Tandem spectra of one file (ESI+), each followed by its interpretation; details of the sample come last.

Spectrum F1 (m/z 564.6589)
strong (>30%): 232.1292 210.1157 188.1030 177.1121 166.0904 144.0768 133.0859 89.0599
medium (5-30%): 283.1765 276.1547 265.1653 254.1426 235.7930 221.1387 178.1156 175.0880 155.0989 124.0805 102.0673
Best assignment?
Fragments with one fitting formula: 144.0768 C5H10N3O2+, 133.0859 C6H13O3+, 89.0599 C4H9O2+. Commonly read as 133.0859 (polyethylene glycol unit), 89.0599 (polyethylene glycol unit), though other structures fit. RT 4.4 min.

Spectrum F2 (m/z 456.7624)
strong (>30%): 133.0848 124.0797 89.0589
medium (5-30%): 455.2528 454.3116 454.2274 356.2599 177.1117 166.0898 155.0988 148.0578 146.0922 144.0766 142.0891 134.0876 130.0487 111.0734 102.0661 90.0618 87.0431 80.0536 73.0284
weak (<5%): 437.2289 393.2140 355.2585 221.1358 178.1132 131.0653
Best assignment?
Fragments with one fitting formula: 146.0922 C5H12N3O2+, 144.0766 C5H10N3O2+, 102.0661 C3H8N3O+, 89.0589 C4H9O2+, 73.0284 C3H5O2+. Commonly read as 89.0589 (polyethylene glycol unit), though other structures fit. RT 4.5 min.

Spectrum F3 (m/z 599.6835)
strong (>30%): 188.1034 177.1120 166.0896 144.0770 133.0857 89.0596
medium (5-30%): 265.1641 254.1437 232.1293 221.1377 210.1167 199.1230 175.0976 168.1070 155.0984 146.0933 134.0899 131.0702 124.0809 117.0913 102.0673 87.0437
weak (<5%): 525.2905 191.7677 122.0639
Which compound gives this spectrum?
Fragments with one fitting formula: 133.0857 C6H13O3+, 131.0702 C6H11O3+, 117.0913 C6H13O2+, 89.0596 C4H9O2+, 87.0437 C4H7O2+. Commonly read as 133.0857 (polyethylene glycol unit), 89.0596 (polyethylene glycol unit), though other structures fit. RT 4.5 min.

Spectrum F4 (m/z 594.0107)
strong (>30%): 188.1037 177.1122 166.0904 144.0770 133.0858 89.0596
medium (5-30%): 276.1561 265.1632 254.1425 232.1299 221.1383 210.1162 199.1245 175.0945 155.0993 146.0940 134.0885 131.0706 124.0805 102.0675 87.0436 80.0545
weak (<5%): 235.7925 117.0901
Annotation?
Fragments with one fitting formula: 133.0858 C6H13O3+, 131.0706 C6H11O3+, 89.0596 C4H9O2+, 87.0436 C4H7O2+. Commonly read as 133.0858 (polyethylene glycol unit), 89.0596 (polyethylene glycol unit), though other structures fit. RT 4.5 min.

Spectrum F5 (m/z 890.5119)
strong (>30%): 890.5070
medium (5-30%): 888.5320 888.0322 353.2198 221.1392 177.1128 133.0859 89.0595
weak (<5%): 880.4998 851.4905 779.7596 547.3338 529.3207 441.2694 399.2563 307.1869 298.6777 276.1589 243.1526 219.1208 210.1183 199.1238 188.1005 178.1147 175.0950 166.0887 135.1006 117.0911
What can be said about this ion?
Fragments with one fitting formula: 133.0859 C6H13O3+, 117.0911 C6H13O2+, 89.0595 C4H9O2+. Commonly read as 133.0859 (polyethylene glycol unit), 89.0595 (polyethylene glycol unit), though other structures fit. RT 4.5 min.

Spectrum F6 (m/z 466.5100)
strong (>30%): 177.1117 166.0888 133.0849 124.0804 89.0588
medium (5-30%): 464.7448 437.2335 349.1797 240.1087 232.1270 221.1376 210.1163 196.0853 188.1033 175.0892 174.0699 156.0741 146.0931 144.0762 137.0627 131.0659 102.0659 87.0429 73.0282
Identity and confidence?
Fragments with one fitting formula: 144.0762 C5H10N3O2+, 102.0659 C3H8N3O+, 73.0282 C3H5O2+. RT 4.5 min.

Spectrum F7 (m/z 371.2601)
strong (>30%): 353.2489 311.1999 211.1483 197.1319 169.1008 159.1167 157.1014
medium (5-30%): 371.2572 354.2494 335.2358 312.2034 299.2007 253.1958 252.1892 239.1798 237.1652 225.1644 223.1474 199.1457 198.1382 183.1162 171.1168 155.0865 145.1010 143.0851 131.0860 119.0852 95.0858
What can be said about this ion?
The ion is C24H35O3+. Likely class: Steroids and steroid derivatives. Confidence 1.00. RT 4.4 min.
Peak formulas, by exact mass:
371.2572 precursor
335.2358 C24H31O+
311.1999 C21H27O2+
299.2007 C20H27O2+
253.1958 C19H25+
239.1798 C18H23+
225.1644 C17H21+
223.1474 C17H19+
211.1483 C16H19+
197.1319 C15H17+
183.1162 C14H15+
171.1168 C13H15+
169.1008 C13H13+
159.1167 C12H15+
157.1014 C12H13+
145.1010 C11H13+
143.0851 C11H11+
131.0860 C10H11+
119.0852 C9H11+
95.0858 C7H11+

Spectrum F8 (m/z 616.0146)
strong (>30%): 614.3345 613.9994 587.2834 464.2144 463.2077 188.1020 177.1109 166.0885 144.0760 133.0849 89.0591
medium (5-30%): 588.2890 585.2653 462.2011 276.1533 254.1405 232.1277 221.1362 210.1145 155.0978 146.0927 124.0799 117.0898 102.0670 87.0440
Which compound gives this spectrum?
Fragments with one fitting formula: 144.0760 C5H10N3O2+, 89.0591 C4H9O2+, 87.0440 C4H7O2+. Commonly read as 89.0591 (polyethylene glycol unit), though other structures fit. RT 4.5 min.

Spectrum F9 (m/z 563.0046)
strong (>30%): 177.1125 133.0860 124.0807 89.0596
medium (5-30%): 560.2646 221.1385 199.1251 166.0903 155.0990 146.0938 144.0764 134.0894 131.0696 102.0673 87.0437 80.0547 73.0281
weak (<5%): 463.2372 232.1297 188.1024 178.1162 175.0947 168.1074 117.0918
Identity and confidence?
Fragments with one fitting formula: 144.0764 C5H10N3O2+, 133.0860 C6H13O3+, 89.0596 C4H9O2+, 87.0437 C4H7O2+, 73.0281 C3H5O2+. Commonly read as 133.0860 (polyethylene glycol unit), 89.0596 (polyethylene glycol unit), though other structures fit. RT 4.4 min.

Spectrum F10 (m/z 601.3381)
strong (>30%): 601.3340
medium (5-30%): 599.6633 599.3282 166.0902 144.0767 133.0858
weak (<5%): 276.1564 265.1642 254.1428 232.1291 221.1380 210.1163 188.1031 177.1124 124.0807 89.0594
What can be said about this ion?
Ion formula probably C32H50NaO9+. This ion alone may not settle the call. RT 4.4 min.

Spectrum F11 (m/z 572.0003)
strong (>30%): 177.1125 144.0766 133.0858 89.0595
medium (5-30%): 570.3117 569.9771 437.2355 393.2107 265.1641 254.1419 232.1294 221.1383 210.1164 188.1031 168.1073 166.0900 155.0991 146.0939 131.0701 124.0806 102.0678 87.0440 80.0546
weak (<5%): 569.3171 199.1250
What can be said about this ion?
Fragments with one fitting formula: 144.0766 C5H10N3O2+, 133.0858 C6H13O3+, 131.0701 C6H11O3+, 89.0595 C4H9O2+, 87.0440 C4H7O2+. Commonly read as 133.0858 (polyethylene glycol unit), 89.0595 (polyethylene glycol unit), though other structures fit. RT 4.4 min.

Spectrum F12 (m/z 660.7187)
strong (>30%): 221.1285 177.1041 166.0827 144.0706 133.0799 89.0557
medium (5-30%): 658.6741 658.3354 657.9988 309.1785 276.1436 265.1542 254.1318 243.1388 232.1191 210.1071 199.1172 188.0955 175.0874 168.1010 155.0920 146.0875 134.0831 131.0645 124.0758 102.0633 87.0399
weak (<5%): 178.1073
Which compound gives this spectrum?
Fragments with one fitting formula: 155.0920 C6H11N4O+, 124.0758 C7H10NO+. RT 4.5 min.

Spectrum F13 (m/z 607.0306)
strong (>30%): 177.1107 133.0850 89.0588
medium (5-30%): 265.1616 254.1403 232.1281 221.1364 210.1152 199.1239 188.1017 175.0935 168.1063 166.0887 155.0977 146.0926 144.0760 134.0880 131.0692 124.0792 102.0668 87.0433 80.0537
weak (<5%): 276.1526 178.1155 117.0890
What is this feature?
Fragments with one fitting formula: 144.0760 C5H10N3O2+, 87.0433 C4H7O2+. RT 4.5 min.

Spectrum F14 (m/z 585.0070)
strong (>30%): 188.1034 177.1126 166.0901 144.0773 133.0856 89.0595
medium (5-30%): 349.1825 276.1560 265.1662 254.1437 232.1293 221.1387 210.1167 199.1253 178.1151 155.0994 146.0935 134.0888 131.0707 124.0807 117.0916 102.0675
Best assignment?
Fragments with one fitting formula: 133.0856 C6H13O3+, 131.0707 C6H11O3+, 117.0916 C6H13O2+, 89.0595 C4H9O2+. Commonly read as 133.0856 (polyethylene glycol unit), 89.0595 (polyethylene glycol unit), though other structures fit. RT 4.4 min.

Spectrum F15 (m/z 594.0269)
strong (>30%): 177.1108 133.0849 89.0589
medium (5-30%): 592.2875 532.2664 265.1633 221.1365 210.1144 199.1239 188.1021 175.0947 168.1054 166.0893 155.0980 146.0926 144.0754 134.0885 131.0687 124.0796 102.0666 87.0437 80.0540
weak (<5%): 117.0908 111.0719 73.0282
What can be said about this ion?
Fragments with one fitting formula: 89.0589 C4H9O2+, 87.0437 C4H7O2+. Commonly read as 89.0589 (polyethylene glycol unit), though other structures fit. RT 4.5 min.

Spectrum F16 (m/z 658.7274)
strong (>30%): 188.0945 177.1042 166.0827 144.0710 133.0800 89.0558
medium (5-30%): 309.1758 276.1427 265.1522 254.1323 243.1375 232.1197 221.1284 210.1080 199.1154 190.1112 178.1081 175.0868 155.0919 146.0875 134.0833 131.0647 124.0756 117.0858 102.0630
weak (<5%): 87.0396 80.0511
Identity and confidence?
Fragments with one fitting formula: 155.0919 C6H11N4O+, 124.0756 C7H10NO+. RT 4.6 min.

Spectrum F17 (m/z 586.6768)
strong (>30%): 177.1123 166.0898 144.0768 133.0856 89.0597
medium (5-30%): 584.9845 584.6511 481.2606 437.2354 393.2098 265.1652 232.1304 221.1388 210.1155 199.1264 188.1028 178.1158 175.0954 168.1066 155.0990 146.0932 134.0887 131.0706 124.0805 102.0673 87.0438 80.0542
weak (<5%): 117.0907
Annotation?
Fragments with one fitting formula: 144.0768 C5H10N3O2+, 133.0856 C6H13O3+, 131.0706 C6H11O3+, 89.0597 C4H9O2+, 87.0438 C4H7O2+. Commonly read as 133.0856 (polyethylene glycol unit), 89.0597 (polyethylene glycol unit), though other structures fit. RT 4.5 min.

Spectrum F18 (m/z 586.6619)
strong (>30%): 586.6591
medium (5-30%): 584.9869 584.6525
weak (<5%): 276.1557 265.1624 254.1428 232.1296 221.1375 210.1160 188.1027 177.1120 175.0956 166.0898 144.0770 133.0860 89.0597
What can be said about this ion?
Fragments with one fitting formula: 133.0860 C6H13O3+, 89.0597 C4H9O2+. Commonly read as 133.0860 (polyethylene glycol unit), 89.0597 (polyethylene glycol unit), though other structures fit. RT 4.4 min.

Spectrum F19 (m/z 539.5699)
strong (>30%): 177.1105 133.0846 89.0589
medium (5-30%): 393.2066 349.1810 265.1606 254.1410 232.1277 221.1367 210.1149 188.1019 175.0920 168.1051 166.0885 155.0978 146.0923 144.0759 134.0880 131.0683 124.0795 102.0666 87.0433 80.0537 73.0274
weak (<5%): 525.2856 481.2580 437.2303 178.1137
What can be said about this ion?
Fragments with one fitting formula: 146.0923 C5H12N3O2+, 144.0759 C5H10N3O2+, 87.0433 C4H7O2+. RT 4.6 min.

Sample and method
Source: Homo sapiens
Instrument: maXis
Preparation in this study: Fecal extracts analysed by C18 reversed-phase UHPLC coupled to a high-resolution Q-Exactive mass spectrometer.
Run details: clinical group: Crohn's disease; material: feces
Dataset: IBD Severity Part 2 Human Samples
